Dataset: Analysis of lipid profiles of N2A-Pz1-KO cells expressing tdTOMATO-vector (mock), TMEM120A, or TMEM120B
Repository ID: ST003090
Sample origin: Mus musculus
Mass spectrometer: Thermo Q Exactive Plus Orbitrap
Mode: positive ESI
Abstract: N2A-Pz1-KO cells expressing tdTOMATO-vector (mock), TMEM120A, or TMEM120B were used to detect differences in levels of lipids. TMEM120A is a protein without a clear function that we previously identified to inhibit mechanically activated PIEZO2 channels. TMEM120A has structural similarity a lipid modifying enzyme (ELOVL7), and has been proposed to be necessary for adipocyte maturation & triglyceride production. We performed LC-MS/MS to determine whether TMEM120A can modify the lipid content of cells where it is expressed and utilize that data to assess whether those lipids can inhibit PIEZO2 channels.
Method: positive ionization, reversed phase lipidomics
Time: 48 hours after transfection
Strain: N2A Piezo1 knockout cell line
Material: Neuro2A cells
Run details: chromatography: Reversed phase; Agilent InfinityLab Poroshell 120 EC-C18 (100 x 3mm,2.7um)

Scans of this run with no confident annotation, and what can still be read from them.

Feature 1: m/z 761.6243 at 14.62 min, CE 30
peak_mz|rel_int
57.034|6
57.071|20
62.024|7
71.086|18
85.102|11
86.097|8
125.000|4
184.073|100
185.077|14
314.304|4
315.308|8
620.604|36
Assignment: Composition C43H87NO7P+; not identified further. Likely class: Glycerophospholipids. The selected precursor is its M+1 isotope peak. Confidence 0.96. The spectrum may be mixed.

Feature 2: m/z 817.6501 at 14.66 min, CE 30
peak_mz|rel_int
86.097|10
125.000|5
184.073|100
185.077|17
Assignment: [M+H]+ of PC 38:1, C46H90NO8P. The selected precursor is its M+1 isotope peak. Confidence 0.93.

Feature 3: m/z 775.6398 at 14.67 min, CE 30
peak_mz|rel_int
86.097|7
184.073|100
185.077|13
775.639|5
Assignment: [M+H]+ of PC O-36:1, C44H88NO7P. The selected precursor is its M+1 isotope peak. Confidence 0.92.

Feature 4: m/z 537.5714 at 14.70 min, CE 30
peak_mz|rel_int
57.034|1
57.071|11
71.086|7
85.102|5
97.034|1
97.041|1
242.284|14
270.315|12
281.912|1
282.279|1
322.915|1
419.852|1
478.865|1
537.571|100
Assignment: Composition C35H73N2O+; not identified further.

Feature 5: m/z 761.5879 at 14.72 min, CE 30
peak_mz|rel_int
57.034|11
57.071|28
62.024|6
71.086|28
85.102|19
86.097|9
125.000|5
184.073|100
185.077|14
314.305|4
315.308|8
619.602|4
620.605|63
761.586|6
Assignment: [M+H]+ of PC 34:1, C42H82NO8P. The selected precursor is its M+1 isotope peak. Confidence 0.91. The spectrum may be mixed.

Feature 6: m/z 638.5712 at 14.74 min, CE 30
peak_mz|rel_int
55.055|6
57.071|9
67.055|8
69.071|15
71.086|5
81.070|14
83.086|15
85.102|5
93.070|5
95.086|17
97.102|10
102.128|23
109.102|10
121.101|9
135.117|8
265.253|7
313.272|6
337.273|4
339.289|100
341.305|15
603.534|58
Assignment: Composition C39H76NO5+; not identified further.

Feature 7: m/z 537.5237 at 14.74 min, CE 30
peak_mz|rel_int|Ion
57.034|32|C3H5O+
57.071|100|C4H9+
71.086|97|C5H11+
85.102|63|C6H13+
99.117|4|C7H15+
242.284|43|
270.315|41|
419.852|5|
478.867|6|
Assignment: Best ion formula, uncertain: C35H69O3+. Confidence 0.60. The spectrum may be mixed.

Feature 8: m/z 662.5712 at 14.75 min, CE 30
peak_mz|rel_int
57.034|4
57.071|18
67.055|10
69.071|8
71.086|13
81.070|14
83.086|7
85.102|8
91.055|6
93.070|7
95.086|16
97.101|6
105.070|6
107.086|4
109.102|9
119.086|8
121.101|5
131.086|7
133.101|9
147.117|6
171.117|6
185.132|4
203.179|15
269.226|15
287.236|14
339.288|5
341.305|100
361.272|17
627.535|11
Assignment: Best ion formula, uncertain: C41H76NO5+.

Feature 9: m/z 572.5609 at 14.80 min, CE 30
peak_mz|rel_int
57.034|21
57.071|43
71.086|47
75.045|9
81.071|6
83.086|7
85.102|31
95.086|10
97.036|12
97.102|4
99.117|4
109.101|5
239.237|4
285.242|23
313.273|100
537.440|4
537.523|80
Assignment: Composition C35H74NO4+; not identified further.

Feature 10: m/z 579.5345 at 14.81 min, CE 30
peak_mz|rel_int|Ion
55.055|4|C4H7+
57.071|33|C4H9+
67.055|8|C5H7+
69.071|7|C5H9+
71.086|29|C5H11+
81.070|16|C6H9+
83.086|12|C6H11+
85.102|18|C6H13+
95.086|23|C7H11+
97.102|10|C7H13+
109.101|13|C8H13+
111.117|4|C8H15+
123.117|7|C9H15+
137.132|3|C10H17+
151.149|1|C11H19+
239.236|5|
267.268|3|
579.533|100|precursor
Assignment: Likely formula C37H72O5 ([M+H-H2O]+, ion C37H71O4+). Likely class: Glycerolipids. Confidence 0.86.

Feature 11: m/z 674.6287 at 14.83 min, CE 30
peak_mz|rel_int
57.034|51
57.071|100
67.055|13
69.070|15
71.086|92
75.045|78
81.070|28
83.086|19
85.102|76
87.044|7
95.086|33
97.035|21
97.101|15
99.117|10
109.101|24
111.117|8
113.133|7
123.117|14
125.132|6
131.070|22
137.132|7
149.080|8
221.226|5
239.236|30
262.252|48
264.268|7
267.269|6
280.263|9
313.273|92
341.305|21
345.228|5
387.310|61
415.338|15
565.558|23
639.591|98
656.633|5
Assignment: Fragments with one fitting formula: 137.132 C10H17+, 123.117 C9H15+, 113.133 C8H17+, 111.117 C8H15+, 109.101 C8H13+, 99.117 C7H15+, 97.101 C7H13+, 95.086 C7H11+, 87.044 C4H7O2+, 85.102 C6H13+, 83.086 C6H11+, 81.070 C6H9+, 75.045 C3H7O2+, 69.070 C5H9+, 67.055 C5H7+.

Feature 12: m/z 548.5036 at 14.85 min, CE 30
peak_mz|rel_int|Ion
57.071|8|C4H9+
71.086|6|C5H11+
85.102|4|C6H13+
97.035|7|
107.049|100|C7H7O+
149.060|81|C9H9O2+
163.111|12|C11H15O+
167.070|31|C9H11O3+
205.122|4|C13H17O2+
419.351|25|
Assignment: [M+NH4]+ of C35H62O3; probably Irganox 1076, CCCCCCCCCCCCCCCCCCOC(=O)CCc1cc(C(C)(C)C)c(O)c(C(C)(C)C)c1 or a near isomer. Confidence 0.82.
Candidates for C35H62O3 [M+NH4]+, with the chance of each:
Irganox 1076, CCCCCCCCCCCCCCCCCCOC(=O)CCc1cc(C(C)(C)C)c(O)c(C(C)(C)C)c1 0.82
not listed 0.18

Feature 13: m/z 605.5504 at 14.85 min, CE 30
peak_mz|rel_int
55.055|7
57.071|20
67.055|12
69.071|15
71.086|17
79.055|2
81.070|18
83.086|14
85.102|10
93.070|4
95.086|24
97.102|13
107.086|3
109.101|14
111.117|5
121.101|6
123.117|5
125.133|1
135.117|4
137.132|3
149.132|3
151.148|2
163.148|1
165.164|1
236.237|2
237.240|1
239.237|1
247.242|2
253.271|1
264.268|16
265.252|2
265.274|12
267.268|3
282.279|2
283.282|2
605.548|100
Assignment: Fragments with one fitting formula: 151.148 C11H19+, 123.117 C9H15+, 121.101 C9H13+, 111.117 C8H15+, 109.101 C8H13+, 107.086 C8H11+, 97.102 C7H13+, 95.086 C7H11+, 93.070 C7H9+, 85.102 C6H13+, 83.086 C6H11+, 81.070 C6H9+, 79.055 C6H7+, 71.086 C5H11+.

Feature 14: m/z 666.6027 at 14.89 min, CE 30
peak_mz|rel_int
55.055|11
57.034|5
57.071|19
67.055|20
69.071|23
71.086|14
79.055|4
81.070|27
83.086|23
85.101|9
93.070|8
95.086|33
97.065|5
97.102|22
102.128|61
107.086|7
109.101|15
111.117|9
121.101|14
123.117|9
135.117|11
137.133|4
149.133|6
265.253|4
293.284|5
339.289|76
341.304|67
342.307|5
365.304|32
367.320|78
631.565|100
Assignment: Composition C41H80NO5+; not identified further.

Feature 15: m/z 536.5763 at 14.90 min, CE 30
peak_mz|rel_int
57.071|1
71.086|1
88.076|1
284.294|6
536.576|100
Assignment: Composition C36H74NO+; not identified further.

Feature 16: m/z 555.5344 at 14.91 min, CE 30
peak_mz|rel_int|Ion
57.034|24|C3H5O+
57.071|70|C4H9+
69.070|7|C5H9+
71.086|62|C5H11+
75.045|13|C3H7O2+
81.071|9|C6H9+
83.086|9|C6H11+
85.102|38|C6H13+
95.086|16|C7H11+
97.040|7|
97.102|5|C7H13+
99.117|4|C7H15+
109.102|7|C8H13+
285.241|28|
313.273|100|
537.523|37|
Assignment: Composition C35H71O4+; not identified further. Likely class: Glycerolipids. Confidence 1.00.
